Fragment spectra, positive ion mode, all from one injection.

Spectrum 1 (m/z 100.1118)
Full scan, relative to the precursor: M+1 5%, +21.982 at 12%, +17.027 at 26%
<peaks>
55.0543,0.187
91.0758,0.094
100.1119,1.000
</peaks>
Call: Composition C6H14N+; not identified further. A better scan would help confirm this. Confidence 0.98. Eluted at 659 s. Energy setting: 50.
Fragment ions: 55.0543 C4H7+ (C2H7N lost); 100.1119 C6H14N+ (precursor)

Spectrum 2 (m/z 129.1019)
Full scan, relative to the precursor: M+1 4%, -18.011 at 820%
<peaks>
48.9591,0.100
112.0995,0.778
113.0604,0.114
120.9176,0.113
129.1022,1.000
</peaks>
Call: Tentative composition C6H13N2O+. Confidence 0.90. Eluted at 665 s. Energy setting: 50.

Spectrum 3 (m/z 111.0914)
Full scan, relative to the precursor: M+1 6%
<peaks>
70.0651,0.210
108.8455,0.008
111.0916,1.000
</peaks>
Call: Composition C6H11N2+; not identified further. A better scan would help confirm this. Confidence 0.97. Eluted at 663 s. Energy setting: 50.
Fragment ions: 70.0651 C4H8N+ (C2H3N lost); 111.0916 C6H11N2+ (precursor)

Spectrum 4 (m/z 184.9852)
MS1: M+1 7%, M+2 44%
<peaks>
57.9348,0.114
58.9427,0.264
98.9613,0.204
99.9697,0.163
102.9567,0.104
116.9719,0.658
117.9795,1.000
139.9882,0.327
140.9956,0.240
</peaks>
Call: Reads as inorganic or metal-containing ion. Confidence 0.80. Eluted at 661 s. Energy setting: 50.

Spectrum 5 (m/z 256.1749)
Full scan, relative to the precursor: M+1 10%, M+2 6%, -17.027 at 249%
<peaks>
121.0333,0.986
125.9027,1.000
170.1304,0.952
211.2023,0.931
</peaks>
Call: Composition C10H26NO6+; not identified further. Another ion of the same compound would help confirm this. Much of the strong signal is not assigned to this ion. Eluted at 666 s. Energy setting: 50.

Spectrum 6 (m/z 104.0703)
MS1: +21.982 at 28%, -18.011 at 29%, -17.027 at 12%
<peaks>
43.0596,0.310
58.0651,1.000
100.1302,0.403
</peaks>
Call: C4H10NO2+; most likely C4H9NO2 as [M+H]+. No structure assigned. Class: Carboxylic acids and derivatives. Confidence 0.73. Eluted at 666 s. Energy setting: 50.
Fragment ions: 58.0651 C3H8N+ (CH2O2 lost)
Candidates for C4H9NO2 [M+H]+, with the chance of each: Dimethylglycine, CN(C)CC(=O)O, p=0.26; N-Ethylglycine, CCNCC(=O)O, p=0.05; none of these, p=0.69

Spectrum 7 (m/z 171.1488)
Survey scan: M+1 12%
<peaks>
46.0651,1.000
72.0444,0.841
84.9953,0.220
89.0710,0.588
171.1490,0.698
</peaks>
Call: C9H19N2O+; most likely C9H18N2O as [M+H]+. No structure assigned. Class: Organic carbonic acids and derivatives. Confidence 0.80. Eluted at 662 s. Energy setting: 50.
Fragment ions: 46.0651 C2H8N+; 72.0444 C3H6NO+ (C6H13N lost); 89.0710 C3H9N2O+ (C6H10 lost); 171.1490 C9H19N2O+ (precursor)
Candidates for C9H18N2O [M+H]+, with the chance of each: 1-Cyclohexyl-3-ethylurea, CCNC(=O)NC1CCCCC1, p=0.07; 3-Cyclohexyl-1,1-dimethylurea, CN(C)C(=O)NC1CCCCC1, p=0.06; none of these, p=0.87

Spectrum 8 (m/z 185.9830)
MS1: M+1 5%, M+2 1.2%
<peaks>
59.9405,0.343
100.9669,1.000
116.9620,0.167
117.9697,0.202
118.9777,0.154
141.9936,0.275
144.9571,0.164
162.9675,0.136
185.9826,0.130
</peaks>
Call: Reads as inorganic or metal-containing ion. Confidence 0.80. Eluted at 661 s. Energy setting: 50.

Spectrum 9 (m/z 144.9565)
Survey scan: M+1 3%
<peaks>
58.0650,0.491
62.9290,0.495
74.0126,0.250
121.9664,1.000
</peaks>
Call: Reads as inorganic or metal-containing ion. A better scan would help confirm this. Confidence 0.78. Eluted at 664 s. Energy setting: 50.

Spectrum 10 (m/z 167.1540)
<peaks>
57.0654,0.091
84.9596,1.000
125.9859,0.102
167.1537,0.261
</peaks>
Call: Reads as inorganic or metal-containing ion. A better scan would help confirm this. Confidence 0.78. The spectrum may be mixed. Eluted at 664 s. Energy setting: 50.

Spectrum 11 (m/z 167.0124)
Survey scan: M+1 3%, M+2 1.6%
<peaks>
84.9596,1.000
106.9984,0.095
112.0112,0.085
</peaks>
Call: Reads as inorganic or metal-containing ion. A better scan would help confirm this. Confidence 0.78. Eluted at 661 s. Energy setting: 50.

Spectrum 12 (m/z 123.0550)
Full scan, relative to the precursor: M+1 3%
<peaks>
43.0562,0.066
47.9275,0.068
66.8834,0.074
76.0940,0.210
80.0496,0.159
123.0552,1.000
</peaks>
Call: Composition C6H7N2O+; not identified further. A better scan would help confirm this. Eluted at 661 s. Energy setting: 50.

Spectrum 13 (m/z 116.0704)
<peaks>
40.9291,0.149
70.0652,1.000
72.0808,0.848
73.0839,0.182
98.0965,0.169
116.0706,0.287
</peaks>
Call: C5H10NO2+; most likely C5H9NO2 as [M+H]+. No structure assigned. Confidence 0.84. The spectrum may be mixed. Eluted at 659 s. Energy setting: 50.
Fragment ions: 70.0652 C4H8N+ (CH2O2 lost); 72.0808 C4H10N+ (CO2 lost); 116.0706 C5H10NO2+ (precursor)

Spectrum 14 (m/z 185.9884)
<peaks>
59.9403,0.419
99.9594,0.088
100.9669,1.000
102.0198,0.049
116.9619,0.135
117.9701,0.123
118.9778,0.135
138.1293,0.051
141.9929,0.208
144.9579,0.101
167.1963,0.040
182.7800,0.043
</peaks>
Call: Reads as inorganic or metal-containing ion. Confidence 0.80. The spectrum may be mixed. Eluted at 662 s. Energy setting: 50.

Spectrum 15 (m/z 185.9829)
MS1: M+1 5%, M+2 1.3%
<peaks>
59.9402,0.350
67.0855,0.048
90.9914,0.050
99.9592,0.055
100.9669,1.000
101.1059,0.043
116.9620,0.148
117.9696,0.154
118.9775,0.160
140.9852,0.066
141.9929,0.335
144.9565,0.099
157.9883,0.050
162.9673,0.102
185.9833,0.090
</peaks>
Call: Reads as inorganic or metal-containing ion. Confidence 0.80. Eluted at 665 s. Energy setting: 50.

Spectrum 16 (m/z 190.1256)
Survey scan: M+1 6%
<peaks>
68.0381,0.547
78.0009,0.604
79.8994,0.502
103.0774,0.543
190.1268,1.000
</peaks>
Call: Composition C9H20NOS+; not identified further. A better scan would help confirm this. Eluted at 662 s. Energy setting: 50.

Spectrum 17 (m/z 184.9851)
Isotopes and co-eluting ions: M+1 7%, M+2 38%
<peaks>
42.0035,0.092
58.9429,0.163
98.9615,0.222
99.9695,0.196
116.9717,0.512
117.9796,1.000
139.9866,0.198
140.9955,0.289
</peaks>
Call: Reads as inorganic or metal-containing ion. Confidence 0.80. Eluted at 665 s. Energy setting: 50.

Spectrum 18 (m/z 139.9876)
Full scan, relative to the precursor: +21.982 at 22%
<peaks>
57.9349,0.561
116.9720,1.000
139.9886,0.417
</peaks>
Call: Reads as inorganic or metal-containing ion. A better scan would help confirm this. Confidence 0.78. Eluted at 665 s. Energy setting: 50.

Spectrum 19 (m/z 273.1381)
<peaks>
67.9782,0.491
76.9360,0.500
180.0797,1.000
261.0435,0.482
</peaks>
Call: Tentative composition C19H17N2+. A better scan would help confirm this. Much of the strong signal is not assigned to this ion. The spectrum may be mixed. Eluted at 666 s. Energy setting: 50.

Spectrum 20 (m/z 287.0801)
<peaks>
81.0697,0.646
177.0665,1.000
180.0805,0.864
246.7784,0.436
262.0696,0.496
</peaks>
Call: C9H21O6P2+; most likely C9H20O6P2 as [M+H]+. No structure assigned. Much of the strong signal is not assigned to this ion. Eluted at 666 s. Energy setting: 50.

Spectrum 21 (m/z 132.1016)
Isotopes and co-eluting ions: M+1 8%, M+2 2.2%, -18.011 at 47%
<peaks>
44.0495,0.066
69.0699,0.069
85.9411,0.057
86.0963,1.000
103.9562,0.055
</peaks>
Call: C6H14NO2+; most likely C6H13NO2 as [M+H]+. No structure assigned. Class: Carboxylic acids and derivatives. Confidence 0.82. Eluted at 664 s. Energy setting: 50.
Fragment ions: 44.0495 C2H6N+ (C4H8O2 lost); 69.0699 C5H9+ (CH5NO2 lost); 86.0963 C5H12N+ (CH2O2 lost)
Candidates for C6H13NO2 [M+H]+, with the chance of each: Leucine, CC(C)CC(N)C(=O)O, p=0.26; none of these, p=0.74

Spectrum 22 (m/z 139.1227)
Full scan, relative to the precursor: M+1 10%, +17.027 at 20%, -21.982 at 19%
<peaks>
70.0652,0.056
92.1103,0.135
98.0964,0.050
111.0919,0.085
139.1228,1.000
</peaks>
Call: Composition C8H15N2+; not identified further. Confidence 0.99. Eluted at 659 s. Energy setting: 50.
Fragment ions: 70.0652 C4H8N+ (C4H7N lost); 98.0964 C6H12N+ (C2H3N lost); 111.0919 C6H11N2+ (C2H4 lost); 139.1228 C8H15N2+ (precursor)

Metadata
Instrument: Thermo Orbitrap Exploris 240
Run type: blank
Dataset: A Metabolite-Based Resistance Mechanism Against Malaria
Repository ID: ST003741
